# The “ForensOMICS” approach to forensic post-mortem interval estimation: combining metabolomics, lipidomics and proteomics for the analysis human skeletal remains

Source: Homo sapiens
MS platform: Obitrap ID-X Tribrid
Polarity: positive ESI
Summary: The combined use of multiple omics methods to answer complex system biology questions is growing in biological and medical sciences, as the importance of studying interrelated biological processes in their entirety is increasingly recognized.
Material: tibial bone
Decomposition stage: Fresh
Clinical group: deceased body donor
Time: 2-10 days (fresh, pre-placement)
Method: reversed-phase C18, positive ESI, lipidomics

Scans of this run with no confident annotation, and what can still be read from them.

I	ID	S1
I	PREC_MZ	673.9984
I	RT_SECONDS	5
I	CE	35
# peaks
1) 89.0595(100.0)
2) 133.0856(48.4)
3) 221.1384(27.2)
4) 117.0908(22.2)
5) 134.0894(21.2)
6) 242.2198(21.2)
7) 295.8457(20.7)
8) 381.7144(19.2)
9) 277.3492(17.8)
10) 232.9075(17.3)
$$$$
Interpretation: Fragments with one fitting formula: 133.0856 C6H13O3+, 117.0908 C6H13O2+, 89.0595 C4H9O2+. Often a marker: 133.0856 (polyethylene glycol unit), 89.0595 (polyethylene glycol unit); isomers are possible. No confident formula. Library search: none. The spectrum may be mixed.

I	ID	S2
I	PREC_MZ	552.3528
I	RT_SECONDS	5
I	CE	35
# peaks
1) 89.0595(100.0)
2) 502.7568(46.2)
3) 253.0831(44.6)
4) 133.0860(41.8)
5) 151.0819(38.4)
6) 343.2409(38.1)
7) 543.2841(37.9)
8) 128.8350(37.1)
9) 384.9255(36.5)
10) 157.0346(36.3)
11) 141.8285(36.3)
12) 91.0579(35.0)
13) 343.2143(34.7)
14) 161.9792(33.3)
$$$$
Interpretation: Ion formula probably C30H50NO8+. Some main peaks are unassigned, so the spectrum may be mixed.

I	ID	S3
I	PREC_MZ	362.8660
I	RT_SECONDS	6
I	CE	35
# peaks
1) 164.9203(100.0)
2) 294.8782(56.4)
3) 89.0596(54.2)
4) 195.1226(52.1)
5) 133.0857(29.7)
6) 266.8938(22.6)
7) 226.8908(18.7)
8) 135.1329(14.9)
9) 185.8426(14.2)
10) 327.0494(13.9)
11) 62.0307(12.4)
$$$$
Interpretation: Reads as inorganic or metal-containing ion. The spectrum may be mixed.

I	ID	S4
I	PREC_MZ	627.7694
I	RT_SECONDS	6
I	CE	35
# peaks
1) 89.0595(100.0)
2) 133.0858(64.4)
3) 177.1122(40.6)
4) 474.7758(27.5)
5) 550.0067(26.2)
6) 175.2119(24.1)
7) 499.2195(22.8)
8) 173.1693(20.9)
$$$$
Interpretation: Fragments with one fitting formula: 133.0858 C6H13O3+, 89.0595 C4H9O2+. Often a marker: 133.0858 (polyethylene glycol unit), 89.0595 (polyethylene glycol unit); isomers are possible. No confident formula. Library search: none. The spectrum may be mixed.

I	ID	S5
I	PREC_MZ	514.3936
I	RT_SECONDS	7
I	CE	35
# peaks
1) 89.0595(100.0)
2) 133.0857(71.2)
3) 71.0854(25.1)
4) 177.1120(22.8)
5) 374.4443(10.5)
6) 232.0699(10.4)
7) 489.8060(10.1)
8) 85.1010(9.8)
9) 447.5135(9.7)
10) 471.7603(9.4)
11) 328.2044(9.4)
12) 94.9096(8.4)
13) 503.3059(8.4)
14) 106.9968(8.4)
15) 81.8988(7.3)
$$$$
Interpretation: C25H56NO9+; most likely C25H52O9 as [M+NH4]+. No structure assigned. A better scan would help confirm this.
Annotated peaks: 71.0854: C5H11+; 85.1010: C6H13+; 89.0595: C4H9O2+; 106.9968: C2H3O5+; 133.0857: C6H13O3+; 177.1120: C8H17O4+
Possible structures for C25H52O9 [M+NH4]+ (probability): 0.44 CCCCCCCCCOCCOCCOCCOCCOCCOCCOCCOCCO; 0.56 not listed

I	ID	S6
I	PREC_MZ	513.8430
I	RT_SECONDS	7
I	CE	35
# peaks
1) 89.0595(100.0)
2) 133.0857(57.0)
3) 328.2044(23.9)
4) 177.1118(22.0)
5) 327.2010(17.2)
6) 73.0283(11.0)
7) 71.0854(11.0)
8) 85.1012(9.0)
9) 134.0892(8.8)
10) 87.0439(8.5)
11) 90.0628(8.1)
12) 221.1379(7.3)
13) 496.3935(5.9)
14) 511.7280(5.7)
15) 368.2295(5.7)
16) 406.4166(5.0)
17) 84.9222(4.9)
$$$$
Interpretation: Fragments with one fitting formula: 133.0857 C6H13O3+, 89.0595 C4H9O2+, 87.0439 C4H7O2+, 85.1012 C6H13+, 73.0283 C3H5O2+, 71.0854 C5H11+. Often a marker: 133.0857 (polyethylene glycol unit), 89.0595 (polyethylene glycol unit); isomers are possible. No confident formula. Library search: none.

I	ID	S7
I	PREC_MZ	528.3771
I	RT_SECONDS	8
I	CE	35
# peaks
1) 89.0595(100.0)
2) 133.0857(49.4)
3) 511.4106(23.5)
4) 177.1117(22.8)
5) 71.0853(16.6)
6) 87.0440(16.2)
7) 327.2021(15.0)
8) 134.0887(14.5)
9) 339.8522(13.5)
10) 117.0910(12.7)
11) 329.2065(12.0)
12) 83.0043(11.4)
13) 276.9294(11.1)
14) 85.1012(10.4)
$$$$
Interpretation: Fragments with one fitting formula: 133.0857 C6H13O3+, 117.0910 C6H13O2+, 89.0595 C4H9O2+, 87.0440 C4H7O2+, 85.1012 C6H13+, 71.0853 C5H11+. Often a marker: 133.0857 (polyethylene glycol unit), 89.0595 (polyethylene glycol unit); isomers are possible. No confident formula. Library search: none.

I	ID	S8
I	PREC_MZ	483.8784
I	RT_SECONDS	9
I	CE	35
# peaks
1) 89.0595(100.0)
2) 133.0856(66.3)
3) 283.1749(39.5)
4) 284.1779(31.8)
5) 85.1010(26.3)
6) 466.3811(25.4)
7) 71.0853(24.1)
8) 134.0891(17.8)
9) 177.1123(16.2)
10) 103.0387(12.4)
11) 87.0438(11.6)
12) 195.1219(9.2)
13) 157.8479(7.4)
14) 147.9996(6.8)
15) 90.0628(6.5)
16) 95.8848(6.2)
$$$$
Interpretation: Fragments with one fitting formula: 133.0856 C6H13O3+, 103.0387 C4H7O3+, 89.0595 C4H9O2+, 87.0438 C4H7O2+, 85.1010 C6H13+, 71.0853 C5H11+. Often a marker: 133.0856 (polyethylene glycol unit), 89.0595 (polyethylene glycol unit); isomers are possible. No confident formula. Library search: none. The spectrum may be mixed.

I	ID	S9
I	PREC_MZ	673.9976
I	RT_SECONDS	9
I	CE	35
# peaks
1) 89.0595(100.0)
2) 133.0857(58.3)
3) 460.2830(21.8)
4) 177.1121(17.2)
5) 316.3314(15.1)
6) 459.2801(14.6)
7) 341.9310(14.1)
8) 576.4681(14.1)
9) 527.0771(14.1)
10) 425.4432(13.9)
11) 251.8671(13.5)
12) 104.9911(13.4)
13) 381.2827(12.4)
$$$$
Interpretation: Fragments with one fitting formula: 133.0857 C6H13O3+, 89.0595 C4H9O2+. Often a marker: 133.0857 (polyethylene glycol unit), 89.0595 (polyethylene glycol unit); isomers are possible. No confident formula. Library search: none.

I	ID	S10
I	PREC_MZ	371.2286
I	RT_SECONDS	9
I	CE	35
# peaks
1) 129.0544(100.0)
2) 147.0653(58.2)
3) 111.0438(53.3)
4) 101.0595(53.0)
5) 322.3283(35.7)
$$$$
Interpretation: Ion formula probably C17H31N4O5+. The call may need more than this one scan.
Annotated peaks: 101.0595: C5H9O2+; 111.0438: C6H7O2+; 129.0544: C6H9O3+

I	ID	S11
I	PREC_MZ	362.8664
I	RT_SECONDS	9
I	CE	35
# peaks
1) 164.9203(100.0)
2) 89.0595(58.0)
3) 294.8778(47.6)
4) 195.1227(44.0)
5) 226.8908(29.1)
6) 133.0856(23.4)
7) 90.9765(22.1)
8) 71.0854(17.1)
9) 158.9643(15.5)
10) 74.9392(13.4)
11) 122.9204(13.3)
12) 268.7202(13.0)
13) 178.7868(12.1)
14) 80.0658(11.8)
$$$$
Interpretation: Reads as inorganic or metal-containing ion. The spectrum may be mixed.

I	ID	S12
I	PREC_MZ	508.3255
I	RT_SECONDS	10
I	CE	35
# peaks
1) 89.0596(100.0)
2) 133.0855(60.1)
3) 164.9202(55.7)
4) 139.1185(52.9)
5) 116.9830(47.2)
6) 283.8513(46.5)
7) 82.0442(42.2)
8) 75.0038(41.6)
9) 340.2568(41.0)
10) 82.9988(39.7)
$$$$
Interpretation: Ion formula probably C28H46NO7+. A better scan would help confirm this. Some main peaks are unassigned, so the spectrum may be mixed. The spectrum may be mixed.

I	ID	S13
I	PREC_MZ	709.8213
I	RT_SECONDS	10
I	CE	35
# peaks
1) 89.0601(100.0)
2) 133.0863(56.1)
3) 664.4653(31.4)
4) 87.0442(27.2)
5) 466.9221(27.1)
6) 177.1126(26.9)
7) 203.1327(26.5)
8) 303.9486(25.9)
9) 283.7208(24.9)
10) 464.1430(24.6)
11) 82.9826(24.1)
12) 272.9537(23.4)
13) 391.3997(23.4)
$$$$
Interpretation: Fragments with one fitting formula: 89.0601 C4H9O2+, 87.0442 C4H7O2+. Often a marker: 89.0601 (polyethylene glycol unit); isomers are possible. No confident formula. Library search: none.

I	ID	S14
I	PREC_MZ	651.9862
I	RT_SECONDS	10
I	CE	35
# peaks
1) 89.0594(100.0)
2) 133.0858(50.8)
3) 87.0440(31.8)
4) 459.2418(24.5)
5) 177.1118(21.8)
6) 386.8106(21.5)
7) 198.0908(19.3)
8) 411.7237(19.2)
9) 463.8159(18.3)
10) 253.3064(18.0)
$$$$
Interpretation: Fragments with one fitting formula: 133.0858 C6H13O3+, 89.0594 C4H9O2+, 87.0440 C4H7O2+. Often a marker: 133.0858 (polyethylene glycol unit), 89.0594 (polyethylene glycol unit); isomers are possible. No confident formula. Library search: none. The spectrum may be mixed.

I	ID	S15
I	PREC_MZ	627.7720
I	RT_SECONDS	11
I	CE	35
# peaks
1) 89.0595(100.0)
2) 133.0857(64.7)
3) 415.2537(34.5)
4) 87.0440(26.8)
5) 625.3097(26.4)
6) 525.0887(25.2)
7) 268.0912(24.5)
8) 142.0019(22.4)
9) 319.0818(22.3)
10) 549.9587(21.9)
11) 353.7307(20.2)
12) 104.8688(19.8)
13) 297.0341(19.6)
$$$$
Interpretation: Fragments with one fitting formula: 133.0857 C6H13O3+, 89.0595 C4H9O2+, 87.0440 C4H7O2+. Often a marker: 133.0857 (polyethylene glycol unit), 89.0595 (polyethylene glycol unit); isomers are possible. No confident formula. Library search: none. The spectrum may be mixed.

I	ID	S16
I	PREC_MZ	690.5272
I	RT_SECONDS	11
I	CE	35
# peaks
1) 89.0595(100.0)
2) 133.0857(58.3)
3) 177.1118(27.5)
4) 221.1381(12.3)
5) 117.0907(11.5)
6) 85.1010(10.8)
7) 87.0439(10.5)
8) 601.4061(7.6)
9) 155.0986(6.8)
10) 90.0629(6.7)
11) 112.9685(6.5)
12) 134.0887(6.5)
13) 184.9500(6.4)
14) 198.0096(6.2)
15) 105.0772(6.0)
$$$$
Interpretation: Fragments with one fitting formula: 133.0857 C6H13O3+, 117.0907 C6H13O2+, 89.0595 C4H9O2+, 87.0439 C4H7O2+, 85.1010 C6H13+. Often a marker: 133.0857 (polyethylene glycol unit), 89.0595 (polyethylene glycol unit); isomers are possible. No confident formula. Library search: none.

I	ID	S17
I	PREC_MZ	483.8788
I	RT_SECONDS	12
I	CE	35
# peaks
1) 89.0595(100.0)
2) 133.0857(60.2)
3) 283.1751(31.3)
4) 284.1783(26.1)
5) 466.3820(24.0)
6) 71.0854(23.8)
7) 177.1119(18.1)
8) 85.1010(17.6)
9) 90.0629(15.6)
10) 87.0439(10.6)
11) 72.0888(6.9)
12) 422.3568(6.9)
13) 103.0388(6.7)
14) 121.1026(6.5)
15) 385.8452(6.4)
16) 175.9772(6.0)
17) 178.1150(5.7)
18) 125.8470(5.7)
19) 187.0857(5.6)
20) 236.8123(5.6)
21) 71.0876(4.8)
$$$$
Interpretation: Fragments with one fitting formula: 133.0857 C6H13O3+, 103.0388 C4H7O3+, 89.0595 C4H9O2+, 87.0439 C4H7O2+, 85.1010 C6H13+, 71.0854 C5H11+. Often a marker: 133.0857 (polyethylene glycol unit), 89.0595 (polyethylene glycol unit); isomers are possible. No confident formula. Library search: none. The spectrum may be mixed.

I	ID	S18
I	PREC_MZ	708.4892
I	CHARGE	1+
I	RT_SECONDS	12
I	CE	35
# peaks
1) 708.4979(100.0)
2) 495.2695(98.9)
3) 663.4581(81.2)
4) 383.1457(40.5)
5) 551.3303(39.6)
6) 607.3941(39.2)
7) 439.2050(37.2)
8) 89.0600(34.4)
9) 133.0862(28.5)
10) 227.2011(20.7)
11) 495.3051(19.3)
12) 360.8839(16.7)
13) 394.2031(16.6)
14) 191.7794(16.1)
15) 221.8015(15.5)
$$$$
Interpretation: Fragments with one fitting formula: 133.0862 C6H13O3+, 89.0600 C4H9O2+. Often a marker: 133.0862 (polyethylene glycol unit), 89.0600 (polyethylene glycol unit); isomers are possible. No confident formula. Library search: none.

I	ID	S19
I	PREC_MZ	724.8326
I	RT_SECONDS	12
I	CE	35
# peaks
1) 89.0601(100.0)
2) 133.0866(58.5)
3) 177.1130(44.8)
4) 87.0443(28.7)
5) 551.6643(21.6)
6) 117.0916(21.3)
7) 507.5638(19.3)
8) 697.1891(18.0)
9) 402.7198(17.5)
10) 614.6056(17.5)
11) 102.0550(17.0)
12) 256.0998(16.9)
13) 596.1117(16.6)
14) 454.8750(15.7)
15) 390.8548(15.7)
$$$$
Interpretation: Fragments with one fitting formula: 102.0550 C4H8NO2+, 89.0601 C4H9O2+, 87.0443 C4H7O2+. Often a marker: 89.0601 (polyethylene glycol unit); isomers are possible. No confident formula. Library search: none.

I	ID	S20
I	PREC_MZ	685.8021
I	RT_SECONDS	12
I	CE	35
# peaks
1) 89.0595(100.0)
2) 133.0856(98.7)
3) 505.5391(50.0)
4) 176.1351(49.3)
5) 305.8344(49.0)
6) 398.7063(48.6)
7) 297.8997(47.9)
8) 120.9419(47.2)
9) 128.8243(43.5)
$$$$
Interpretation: Reads as inorganic or metal-containing ion. The spectrum may be mixed.

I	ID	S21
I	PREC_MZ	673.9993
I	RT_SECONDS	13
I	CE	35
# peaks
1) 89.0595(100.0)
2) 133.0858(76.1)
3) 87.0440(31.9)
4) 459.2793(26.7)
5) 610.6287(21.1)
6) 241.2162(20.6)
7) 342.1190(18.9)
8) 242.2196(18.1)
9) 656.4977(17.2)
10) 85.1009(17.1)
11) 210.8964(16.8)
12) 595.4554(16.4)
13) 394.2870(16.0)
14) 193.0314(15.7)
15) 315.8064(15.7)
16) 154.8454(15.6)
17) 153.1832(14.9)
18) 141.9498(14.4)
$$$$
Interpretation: Fragments with one fitting formula: 133.0858 C6H13O3+, 89.0595 C4H9O2+, 87.0440 C4H7O2+, 85.1009 C6H13+. Often a marker: 133.0858 (polyethylene glycol unit), 89.0595 (polyethylene glycol unit); isomers are possible. No confident formula. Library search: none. The spectrum may be mixed.

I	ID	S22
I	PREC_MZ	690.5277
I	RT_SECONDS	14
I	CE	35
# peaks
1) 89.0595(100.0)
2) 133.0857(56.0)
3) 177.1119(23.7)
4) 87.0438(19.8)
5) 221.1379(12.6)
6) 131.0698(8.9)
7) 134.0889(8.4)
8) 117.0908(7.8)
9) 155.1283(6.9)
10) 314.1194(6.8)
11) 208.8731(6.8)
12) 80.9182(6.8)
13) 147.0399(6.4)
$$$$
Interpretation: Fragments with one fitting formula: 155.1283 C7H15N4+, 133.0857 C6H13O3+, 131.0698 C6H11O3+, 117.0908 C6H13O2+, 89.0595 C4H9O2+, 87.0438 C4H7O2+. Often a marker: 133.0857 (polyethylene glycol unit), 89.0595 (polyethylene glycol unit); isomers are possible. No confident formula. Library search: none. The spectrum may be mixed.
